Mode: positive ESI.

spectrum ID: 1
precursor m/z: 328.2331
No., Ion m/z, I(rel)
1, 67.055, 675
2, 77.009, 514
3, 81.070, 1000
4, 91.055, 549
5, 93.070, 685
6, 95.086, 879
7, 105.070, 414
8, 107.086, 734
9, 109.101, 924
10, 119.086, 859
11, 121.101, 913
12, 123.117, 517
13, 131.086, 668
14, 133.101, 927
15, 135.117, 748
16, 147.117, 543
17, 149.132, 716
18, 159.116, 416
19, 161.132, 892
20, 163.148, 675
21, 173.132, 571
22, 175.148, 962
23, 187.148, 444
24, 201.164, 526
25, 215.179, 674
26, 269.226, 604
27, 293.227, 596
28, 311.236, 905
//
Tentative composition C14H34NO7+. The call may need more than this one scan. It comes off at 23.6 min.
Annotated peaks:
  m/z 67.055 C5H7+
  m/z 81.070 C6H9+
  m/z 91.055 C7H7+
  m/z 93.070 C7H9+
  m/z 95.086 C7H11+
  m/z 105.070 C8H9+
  m/z 107.086 C8H11+
  m/z 109.101 C8H13+
  m/z 119.086 C9H11+
  m/z 121.101 C9H13+
  m/z 123.117 C9H15+
  m/z 131.086 C10H11+
  m/z 133.101 C10H13+
  m/z 135.117 C10H15+
  m/z 147.117 C11H15+
  m/z 149.132 C11H17+
  m/z 159.116 C12H15+
  m/z 161.132 C12H17+
  m/z 163.148 C12H19+
  m/z 173.132 C13H17+
  m/z 175.148 C13H19+

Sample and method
Organism: Pavona decussata
Acquired on: ThermoTM Q-ExactiveTM mass spectrometer
Study design: Thermal stress bleaching of the coral Pavona decussata was modelled by heating aquarium water from 26 C to 35 C. Metabolite extracts were compared between groups by LC-MS.
Preparation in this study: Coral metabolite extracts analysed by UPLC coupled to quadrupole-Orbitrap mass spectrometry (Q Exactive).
Material: coral
Title: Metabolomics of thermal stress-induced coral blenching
